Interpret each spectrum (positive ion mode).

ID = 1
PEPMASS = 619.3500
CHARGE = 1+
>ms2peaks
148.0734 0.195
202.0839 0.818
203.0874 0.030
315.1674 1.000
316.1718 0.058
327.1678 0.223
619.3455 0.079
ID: [M+Na]+ of C33H48N4O6, probably Stercobilinogen, CCC1C(=O)NC(Cc2[nH]c(Cc3[nH]c(CC4NC(=O)C(C)C4CC)c(C)c3CCC(=O)O)c(CCC(=O)O)c2C)C1C. tR 4.5 min.
Ranked candidates for C33H48N4O6 [M+Na]+: 0.77 Stercobilinogen, CCC1C(=O)NC(Cc2[nH]c(Cc3[nH]c(CC4NC(=O)C(C)C4CC)c(C)c3CCC(=O)O)c(CCC(=O)O)c2C)C1C | 0.23 something else
Annotated peaks: 148.0734 C7H11NNaO+ | 202.0839 C10H13NNaO2+ | 619.3455 C33H48N4NaO6+ (precursor)

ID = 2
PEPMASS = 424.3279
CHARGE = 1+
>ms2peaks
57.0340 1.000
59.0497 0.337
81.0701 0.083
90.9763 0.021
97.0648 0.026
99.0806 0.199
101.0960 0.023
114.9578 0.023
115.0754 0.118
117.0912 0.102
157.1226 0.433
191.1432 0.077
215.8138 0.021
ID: Tentatively C=CCOCC(C)OCC(C)OCC(C)OCC(C)OCC(C)OCC(C)O (C21H42O7, [M+NH4]+). Likely class: Organooxygen compounds. tR 4.5 min.
Ranked candidates for C21H42O7 [M+NH4]+: 0.61 C=CCOCC(C)OCC(C)OCC(C)OCC(C)OCC(C)OCC(C)O | 0.03 C=CCOC(C)COC(C)COC(C)COC(C)COC(C)COC(C)CO (in silico) | 0.36 something else
Annotated peaks: 57.0340 C3H5O+ | 59.0497 C3H7O+ | 81.0701 C6H9+ | 99.0806 C6H11O+ | 115.0754 C6H11O2+ | 117.0912 C6H13O2+ | 157.1226 C9H17O2+ | 191.1432 C13H19O+

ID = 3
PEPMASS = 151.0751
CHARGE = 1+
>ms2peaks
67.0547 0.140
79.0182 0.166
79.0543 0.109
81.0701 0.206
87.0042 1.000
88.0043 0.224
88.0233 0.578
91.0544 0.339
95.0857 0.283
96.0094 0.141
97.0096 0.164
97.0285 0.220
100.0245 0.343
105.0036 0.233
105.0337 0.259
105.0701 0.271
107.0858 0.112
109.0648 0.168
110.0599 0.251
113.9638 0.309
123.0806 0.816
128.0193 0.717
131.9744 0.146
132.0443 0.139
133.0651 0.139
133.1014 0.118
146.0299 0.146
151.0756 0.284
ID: Ion C9H11O2+, likely [M+H]+ of C9H10O2; structure open. tR 4.5 min.

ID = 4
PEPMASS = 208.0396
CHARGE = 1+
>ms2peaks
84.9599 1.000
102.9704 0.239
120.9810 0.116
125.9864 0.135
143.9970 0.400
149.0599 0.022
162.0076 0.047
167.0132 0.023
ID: Probably not a sample metabolite as such: calcium adduct ion, CaC7H10N3O2+. tR 4.5 min.

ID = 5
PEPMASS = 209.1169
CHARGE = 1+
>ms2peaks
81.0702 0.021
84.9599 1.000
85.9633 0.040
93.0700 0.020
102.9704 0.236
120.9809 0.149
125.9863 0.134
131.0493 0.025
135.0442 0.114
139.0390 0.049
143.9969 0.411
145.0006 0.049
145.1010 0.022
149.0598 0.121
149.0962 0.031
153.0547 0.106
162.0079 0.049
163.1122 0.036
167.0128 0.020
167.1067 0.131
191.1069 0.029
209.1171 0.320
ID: The ion is C12H17O3+. A better scan would help confirm this. Much of the strong signal is not assigned to this ion. tR 4.6 min.

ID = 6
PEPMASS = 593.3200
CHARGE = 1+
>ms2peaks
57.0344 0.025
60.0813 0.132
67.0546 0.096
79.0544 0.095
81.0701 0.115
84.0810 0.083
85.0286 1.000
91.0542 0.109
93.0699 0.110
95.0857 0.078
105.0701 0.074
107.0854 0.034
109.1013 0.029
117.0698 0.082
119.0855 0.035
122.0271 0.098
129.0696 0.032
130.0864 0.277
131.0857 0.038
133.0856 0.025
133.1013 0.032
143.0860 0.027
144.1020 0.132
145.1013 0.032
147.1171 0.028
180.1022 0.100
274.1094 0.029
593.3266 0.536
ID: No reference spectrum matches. No formula scored well. Fragments with one fitting formula: 144.1020 C7H14NO2+, 130.0864 C6H12NO2+, 117.0698 C9H9+, 105.0701 C8H9+, 95.0857 C7H11+, 93.0699 C7H9+, 91.0542 C7H7+, 85.0286 C4H5O2+, 84.0810 C5H10N+, 81.0701 C6H9+, 79.0544 C6H7+, 67.0546 C5H7+, 60.0813 C3H10N+. tR 4.6 min.

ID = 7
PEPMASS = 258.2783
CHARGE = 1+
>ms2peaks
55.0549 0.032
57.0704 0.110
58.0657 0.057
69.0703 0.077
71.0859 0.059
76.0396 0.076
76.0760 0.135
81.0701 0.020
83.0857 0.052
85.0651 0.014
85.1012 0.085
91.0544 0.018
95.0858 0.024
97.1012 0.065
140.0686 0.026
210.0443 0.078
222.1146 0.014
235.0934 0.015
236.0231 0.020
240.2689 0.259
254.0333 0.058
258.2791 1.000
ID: Best ion formula, uncertain: C16H36NO+. tR 4.6 min.
Ranked candidates for C16H35NO [M+H]+: 0.04 1-(methylamino)pentadecan-2-ol, CCCCCCCCCCCCCC(O)CNC | 0.04 2-aminohexadecan-1-ol, CCCCCCCCCCCCCCC(N)CO | 0.03 1-(methylamino)pentadecan-3-ol, CCCCCCCCCCCCC(O)CCNC | 0.89 something else
Annotated peaks: 55.0549 C4H7+ | 57.0704 C4H9+ | 58.0657 C3H8N+ | 69.0703 C5H9+ | 71.0859 C5H11+ | 76.0760 C3H10NO+ | 81.0701 C6H9+ | 83.0857 C6H11+ | 85.0651 C5H9O+ | 85.1012 C6H13+ | 95.0858 C7H11+ | 97.1012 C7H13+ | 240.2689 C16H34N+ loss of H2O | 258.2791 C16H36NO+ (precursor)

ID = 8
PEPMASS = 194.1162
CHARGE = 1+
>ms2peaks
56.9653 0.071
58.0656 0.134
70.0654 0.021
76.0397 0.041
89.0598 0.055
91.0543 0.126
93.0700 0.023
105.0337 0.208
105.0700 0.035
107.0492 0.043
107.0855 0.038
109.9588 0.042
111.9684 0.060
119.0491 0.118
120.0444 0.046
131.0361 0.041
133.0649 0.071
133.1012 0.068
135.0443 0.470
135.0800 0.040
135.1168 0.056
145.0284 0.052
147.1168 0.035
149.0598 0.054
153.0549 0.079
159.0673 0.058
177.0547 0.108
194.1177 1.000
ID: Best ion formula, uncertain: C11H16NO2+. tR 4.6 min.
Annotated peaks: 58.0656 C3H8N+ | 70.0654 C4H8N+ | 76.0397 C2H6NO2+ | 91.0543 C7H7+ | 93.0700 C7H9+ | 105.0337 C7H5O+ loss of C4H11NO | 105.0700 C8H9+ loss of C3H7NO2 | 107.0492 C7H7O+ loss of C4H9NO | 107.0855 C8H11+ loss of C3H5NO2 | 119.0491 C8H7O+ loss of C3H9NO | 120.0444 C7H6NO+ loss of C4H10O | 133.0649 C9H9O+ loss of C2H7NO | 133.1012 C10H13+ loss of CH3NO2 | 135.0443 C8H7O2+ loss of C3H9N | 135.0800 C9H11O+ loss of C2H5NO | 135.1168 C10H15+ loss of CHNO2 | 149.0598 C9H9O2+ loss of C2H7N | 194.1177 C11H16NO2+ (precursor)

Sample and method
Source: Homo sapiens
Acquired on: Q Exactive
This injection: clinical group: healthy; method: C18 positive ESI, Q Exactive; extract: methanol; material: urine
Study: Amerindians UrbanizationGradient
